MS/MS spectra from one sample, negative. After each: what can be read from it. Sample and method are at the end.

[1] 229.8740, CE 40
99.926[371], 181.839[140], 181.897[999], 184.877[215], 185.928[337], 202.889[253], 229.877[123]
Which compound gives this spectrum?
Reads as inorganic or metal-containing ion. The spectrum may be mixed. tR 56 s.

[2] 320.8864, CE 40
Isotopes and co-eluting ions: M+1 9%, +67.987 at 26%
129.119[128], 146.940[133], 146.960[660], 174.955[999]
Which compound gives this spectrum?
Reads as inorganic or metal-containing ion. tR 56 s.

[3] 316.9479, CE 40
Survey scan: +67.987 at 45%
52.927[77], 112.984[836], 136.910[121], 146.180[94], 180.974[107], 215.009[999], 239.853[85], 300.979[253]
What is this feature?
Reads as inorganic or metal-containing ion. tR 57 s.

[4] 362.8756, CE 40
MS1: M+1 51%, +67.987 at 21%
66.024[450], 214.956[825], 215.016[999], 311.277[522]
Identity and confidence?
Reads as inorganic or metal-containing ion. A better scan would help confirm this. tR 57 s.

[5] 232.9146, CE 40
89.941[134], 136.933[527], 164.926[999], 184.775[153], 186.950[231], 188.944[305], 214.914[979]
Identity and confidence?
Reads as inorganic or metal-containing ion. The spectrum may be mixed. tR 57 s.

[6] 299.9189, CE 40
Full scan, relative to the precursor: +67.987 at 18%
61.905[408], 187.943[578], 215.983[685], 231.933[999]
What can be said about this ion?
Reads as inorganic or metal-containing ion. tR 57 s.

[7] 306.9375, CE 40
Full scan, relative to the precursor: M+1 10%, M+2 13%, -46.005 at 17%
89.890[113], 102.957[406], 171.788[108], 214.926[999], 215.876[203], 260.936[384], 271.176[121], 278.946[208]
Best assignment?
Reads as inorganic or metal-containing ion. tR 58 s.

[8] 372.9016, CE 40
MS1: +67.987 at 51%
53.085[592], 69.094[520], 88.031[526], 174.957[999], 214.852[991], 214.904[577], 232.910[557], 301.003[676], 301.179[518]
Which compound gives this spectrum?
Reads as inorganic or metal-containing ion. A better scan would help confirm this. tR 58 s.

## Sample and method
Organism or sample type: Triticum aestivum
Mass spectrometer: Thermo Q Exactive HF-X Orbitrap
Material: grain
Method: negative polarity, C18
Extract: 80% methanol
Strain: Zhoumai 22
Sample: sample source: wheat grains; cultivar: ZM22
Data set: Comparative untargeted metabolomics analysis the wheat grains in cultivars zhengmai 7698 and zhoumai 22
